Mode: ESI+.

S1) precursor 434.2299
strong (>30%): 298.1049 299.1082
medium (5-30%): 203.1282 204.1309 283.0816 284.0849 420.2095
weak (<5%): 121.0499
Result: Best ion formula, uncertain: C25H33NNaO4+. A better scan would help confirm this. Some main peaks are unassigned, so the spectrum may be mixed. RT = 12.7 min

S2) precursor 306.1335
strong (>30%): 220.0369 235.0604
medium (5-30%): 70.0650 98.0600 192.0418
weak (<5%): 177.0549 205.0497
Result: [M+H]+ of C16H19NO5; a weak lead is COc1c(C=CC(=O)N2CCCC2)cc2c(c1OC)OCO2 or something close to it. RT = 12.6 min.
Chance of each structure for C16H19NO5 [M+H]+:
  COc1c(C=CC(=O)N2CCCC2)cc2c(c1OC)OCO2 0.29
  COc1cc(C=CC(=O)N2CCCC2)c(OC)c2c1OCO2 0.29
  something else 0.42
Fragment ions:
  235.0604: C12H11O5+ loss of C4H9N
  220.0369: C11H8O5+•
  205.0497: C11H9O4+ loss of C5H11NO
  192.0418: C10H8O4+•
  98.0600: C5H8NO+
  70.0650: C4H8N+

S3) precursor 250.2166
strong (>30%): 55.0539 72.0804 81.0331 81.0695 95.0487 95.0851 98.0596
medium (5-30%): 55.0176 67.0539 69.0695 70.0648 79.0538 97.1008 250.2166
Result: Likely the lipid FA 12:2 amide of pyrrolidine (C16H27NO, [M+H]+). RT = 12.6 min.
Fragment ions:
  250.2166: C16H28NO+ precursor
  98.0596: C5H8NO+ loss of C11H20
  97.1008: C7H13+ loss of C9H15NO
  95.0851: C7H11+ loss of C9H17NO
  95.0487: C6H7O+ loss of C10H21N
  81.0695: C6H9+ loss of C10H19NO
  81.0331: C5H5O+ loss of C11H23N
  79.0538: C6H7+ loss of C10H21NO
  72.0804: C4H10N+ loss of C12H18O
  70.0648: C4H8N+ loss of C12H20O
  69.0695: C5H9+ loss of C11H19NO
  67.0539: C5H7+ loss of C11H21NO
  55.0539: C4H7+ loss of C12H21NO
  55.0176: C3H3O+ loss of C13H25N

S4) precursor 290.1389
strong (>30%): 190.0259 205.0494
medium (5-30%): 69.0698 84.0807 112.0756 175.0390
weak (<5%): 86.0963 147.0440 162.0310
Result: [M+H]+ of C16H19NO4; a weak lead is COc1cc2c(cc1C=CC(=O)N1CCCCC1)OCO2 or something close to it. RT = 12.5 min.
Chance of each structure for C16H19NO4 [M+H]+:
  COc1cc2c(cc1C=CC(=O)N1CCCCC1)OCO2 0.40
  COc1cc(C=CC(=O)N2CCCCC2)cc2c1OCO2 0.04
  something else 0.56
Fragment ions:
  205.0494: C11H9O4+ loss of C5H11N
  190.0259: C10H6O4+•
  175.0390: C10H7O3+ loss of C6H13NO
  147.0440: C9H7O2+ loss of C7H13NO2
  112.0756: C6H10NO+ loss of C10H10O3
  86.0963: C5H12N+
  84.0807: C5H10N+
  69.0698: C5H9+

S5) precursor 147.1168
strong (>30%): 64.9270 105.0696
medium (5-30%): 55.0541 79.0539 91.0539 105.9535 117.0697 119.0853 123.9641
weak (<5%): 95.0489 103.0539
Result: Composition C11H15+; not identified further. RT = 12.6 min.
Fragment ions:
  119.0853: C9H11+ loss of C2H4
  117.0697: C9H9+ loss of C2H6
  105.0696: C8H9+ loss of C3H6
  103.0539: C8H7+ loss of C3H8
  91.0539: C7H7+ loss of C4H8
  79.0539: C6H7+ loss of C5H8
  55.0541: C4H7+ loss of C7H8

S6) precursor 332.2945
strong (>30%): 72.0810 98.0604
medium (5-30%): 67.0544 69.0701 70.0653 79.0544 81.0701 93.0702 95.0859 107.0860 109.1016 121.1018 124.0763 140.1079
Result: Ion C22H38NO+, likely [M+H]+ of C22H37NO; structure open. RT = 12.4 min.
Fragment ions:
  124.0763: C7H10NO+
  121.1018: C9H13+
  109.1016: C8H13+
  107.0860: C8H11+
  98.0604: C5H8NO+
  95.0859: C7H11+
  93.0702: C7H9+
  81.0701: C6H9+
  79.0544: C6H7+
  72.0810: C4H10N+
  70.0653: C4H8N+
  69.0701: C5H9+
  67.0544: C5H7+

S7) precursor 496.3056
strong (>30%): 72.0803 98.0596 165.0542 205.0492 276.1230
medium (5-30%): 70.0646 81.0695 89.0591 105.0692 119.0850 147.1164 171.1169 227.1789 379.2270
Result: Best ion formula, uncertain: C30H42NO5+. RT = 12.7 min.
Fragment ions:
  379.2270: C25H31O3+ loss of C5H11NO2
  276.1230: C15H18NO4+
  227.1789: C17H23+
  205.0492: C11H9O4+
  171.1169: C13H15+
  165.0542: C9H9O3+
  147.1164: C11H15+
  119.0850: C9H11+
  105.0692: C8H9+
  98.0596: C5H8NO+
  81.0695: C6H9+
  72.0803: C4H10N+
  70.0646: C4H8N+

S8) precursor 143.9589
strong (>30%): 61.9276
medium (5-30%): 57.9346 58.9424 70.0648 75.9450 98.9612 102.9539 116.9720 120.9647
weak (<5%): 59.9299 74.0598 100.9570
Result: Likely inorganic or metal-containing ion. RT = 12.6 min

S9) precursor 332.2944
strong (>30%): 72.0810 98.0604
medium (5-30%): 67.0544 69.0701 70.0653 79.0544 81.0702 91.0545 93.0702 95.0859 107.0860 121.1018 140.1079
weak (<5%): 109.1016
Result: Ion C22H38NO+, likely [M+H]+ of C22H37NO; structure open. RT = 12.6 min.
Fragment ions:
  121.1018: C9H13+
  109.1016: C8H13+
  107.0860: C8H11+
  98.0604: C5H8NO+
  95.0859: C7H11+
  93.0702: C7H9+
  91.0545: C7H7+
  81.0702: C6H9+
  79.0544: C6H7+
  72.0810: C4H10N+
  70.0653: C4H8N+
  69.0701: C5H9+
  67.0544: C5H7+

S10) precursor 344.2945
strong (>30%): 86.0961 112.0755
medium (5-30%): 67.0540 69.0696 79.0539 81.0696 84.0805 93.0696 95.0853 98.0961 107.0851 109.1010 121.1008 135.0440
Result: Likely the lipid FA 18:4 amide of piperidine (C23H37NO, [M+H]+). RT = 12.6 min.
Fragment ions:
  121.1008: C9H13+
  112.0755: C6H10NO+
  109.1010: C8H13+
  107.0851: C8H11+
  98.0961: C6H12N+
  95.0853: C7H11+
  93.0696: C7H9+
  86.0961: C5H12N+
  84.0805: C5H10N+
  81.0696: C6H9+
  79.0539: C6H7+
  69.0696: C5H9+
  67.0540: C5H7+

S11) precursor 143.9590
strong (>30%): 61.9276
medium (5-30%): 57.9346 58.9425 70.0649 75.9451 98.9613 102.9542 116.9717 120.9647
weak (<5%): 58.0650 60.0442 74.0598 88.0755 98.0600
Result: Likely inorganic or metal-containing ion. RT = 12.7 min

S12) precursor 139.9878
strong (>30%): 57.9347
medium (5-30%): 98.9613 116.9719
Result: Likely inorganic or metal-containing ion. RT = 12.7 min

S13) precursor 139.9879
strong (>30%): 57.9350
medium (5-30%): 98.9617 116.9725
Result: Likely inorganic or metal-containing ion. RT = 12.6 min

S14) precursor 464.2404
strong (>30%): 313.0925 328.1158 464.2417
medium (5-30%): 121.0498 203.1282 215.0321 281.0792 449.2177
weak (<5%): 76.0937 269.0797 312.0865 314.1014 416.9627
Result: Best ion formula, uncertain: C26H35NNaO5+. This ion alone may not settle the call. RT = 12.6 min.
Fragment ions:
  464.2417: C26H35NNaO5+ precursor
  328.1158: C16H19NNaO5+ loss of C10H16
  314.1014: C17H16NO5+ loss of C9H19Na
  313.0925: C15H16NNaO5+•
  281.0792: C17H13O4+ loss of C9H22NNaO
  269.0797: C16H13O4+ loss of C10H22NNaO
  203.1282: C10H19O4+
  121.0498: C4H9O4+

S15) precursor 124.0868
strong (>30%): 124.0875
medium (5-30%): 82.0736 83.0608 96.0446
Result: Composition C6H10N3+; not identified further. RT = 12.6 min

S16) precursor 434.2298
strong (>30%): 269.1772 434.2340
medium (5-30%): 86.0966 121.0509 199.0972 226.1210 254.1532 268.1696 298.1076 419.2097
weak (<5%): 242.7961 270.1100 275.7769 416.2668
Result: Formula candidates: C23H28N7O2+ (score 0.25, explains 66%). Small ions: 121.0509 C5H5N4+, 86.0966 C5H12N+. RT = 12.4 min

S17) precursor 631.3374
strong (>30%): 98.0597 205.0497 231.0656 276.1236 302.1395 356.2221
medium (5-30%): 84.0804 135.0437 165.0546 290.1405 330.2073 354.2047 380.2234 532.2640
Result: Small ions: 98.0597 C5H8NO+, 84.0804 C5H10N+. RT = 12.4 min

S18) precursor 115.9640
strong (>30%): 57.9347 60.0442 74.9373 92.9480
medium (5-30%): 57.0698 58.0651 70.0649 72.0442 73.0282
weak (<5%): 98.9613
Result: Probably not a sample metabolite as such: nickel adduct ion, NiC2H4NO+. RT = 12.6 min

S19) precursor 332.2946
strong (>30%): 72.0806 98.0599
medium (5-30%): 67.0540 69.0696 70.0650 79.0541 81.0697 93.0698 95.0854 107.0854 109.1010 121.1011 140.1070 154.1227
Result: Ion C22H38NO+, likely [M+H]+ of C22H37NO; structure open. RT = 12.4 min.
Fragment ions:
  154.1227: C9H16NO+ loss of C13H22
  140.1070: C8H14NO+ loss of C14H24
  121.1011: C9H13+
  109.1010: C8H13+
  107.0854: C8H11+
  98.0599: C5H8NO+
  95.0854: C7H11+
  93.0698: C7H9+
  81.0697: C6H9+
  79.0541: C6H7+
  72.0806: C4H10N+
  70.0650: C4H8N+
  69.0696: C5H9+
  67.0540: C5H7+

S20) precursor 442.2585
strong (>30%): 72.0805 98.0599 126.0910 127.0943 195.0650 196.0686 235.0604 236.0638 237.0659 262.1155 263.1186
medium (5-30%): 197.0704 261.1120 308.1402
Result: Composition C26H36NO5+; not identified further. A better scan would help confirm this. RT = 12.5 min

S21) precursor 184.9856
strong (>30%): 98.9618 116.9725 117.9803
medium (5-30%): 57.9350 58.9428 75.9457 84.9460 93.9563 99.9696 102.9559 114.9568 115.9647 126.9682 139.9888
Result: Likely inorganic or metal-containing ion. RT = 12.7 min

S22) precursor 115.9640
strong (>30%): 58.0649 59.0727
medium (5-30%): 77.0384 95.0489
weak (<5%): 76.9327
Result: Not annotated. RT = 12.4 min

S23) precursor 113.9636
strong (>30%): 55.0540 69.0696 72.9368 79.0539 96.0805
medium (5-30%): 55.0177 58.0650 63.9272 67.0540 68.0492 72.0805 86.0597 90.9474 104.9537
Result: No confident match or formula. RT = 12.4 min

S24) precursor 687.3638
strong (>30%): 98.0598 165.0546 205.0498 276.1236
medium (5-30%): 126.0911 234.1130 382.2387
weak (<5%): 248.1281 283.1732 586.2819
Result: Small ions: 126.0911 C7H12NO+, 98.0598 C5H8NO+. RT = 12.5 min

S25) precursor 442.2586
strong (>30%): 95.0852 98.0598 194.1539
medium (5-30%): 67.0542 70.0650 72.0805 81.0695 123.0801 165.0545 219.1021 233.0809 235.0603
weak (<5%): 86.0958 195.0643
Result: Best ion formula, uncertain: C26H36NO5+. RT = 12.4 min.
Fragment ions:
  235.0603: C12H11O5+
  233.0809: C13H13O4+
  219.1021: C13H15O3+
  195.0643: C10H11O4+
  194.1539: C12H20NO+
  165.0545: C9H9O3+
  123.0801: C8H11O+
  98.0598: C5H8NO+
  95.0852: C7H11+
  86.0958: C5H12N+
  81.0695: C6H9+
  72.0805: C4H10N+
  70.0650: C4H8N+
  67.0542: C5H7+

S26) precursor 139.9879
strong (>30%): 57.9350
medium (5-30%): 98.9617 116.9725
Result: Likely inorganic or metal-containing ion. RT = 12.6 min

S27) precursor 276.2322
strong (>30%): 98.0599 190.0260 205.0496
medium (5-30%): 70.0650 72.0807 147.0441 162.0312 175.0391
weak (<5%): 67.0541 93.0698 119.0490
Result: Composition C18H30NO+; not identified further. A better scan would help confirm this. Some main peaks are unassigned, so the spectrum may be mixed. RT = 12.5 min

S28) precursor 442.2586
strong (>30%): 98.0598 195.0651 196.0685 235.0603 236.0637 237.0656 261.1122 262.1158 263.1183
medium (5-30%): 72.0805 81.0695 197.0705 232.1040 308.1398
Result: Best ion formula, uncertain: C26H36NO5+. A better scan would help confirm this. Some main peaks are unassigned, so the spectrum may be mixed. RT = 12.6 min

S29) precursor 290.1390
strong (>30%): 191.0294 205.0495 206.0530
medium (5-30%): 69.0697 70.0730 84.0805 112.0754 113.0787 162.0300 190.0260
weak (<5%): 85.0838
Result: Composition C16H20NO4+; not identified further. Some main peaks are unassigned, so the spectrum may be mixed. RT = 12.4 min

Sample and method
Organism or sample type: Piper
Mass spectrometer: Orbitrap ID-X
Preparation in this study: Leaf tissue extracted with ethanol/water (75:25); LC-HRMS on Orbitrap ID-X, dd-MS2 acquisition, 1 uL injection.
Run details: material: leaf; extract: ethanol/water 75:25; method: LC-HRMS Orbitrap ID-X, dd-MS2, 1 uL injection
Dataset: Piper Plants LC-HRMS Screening
Accession: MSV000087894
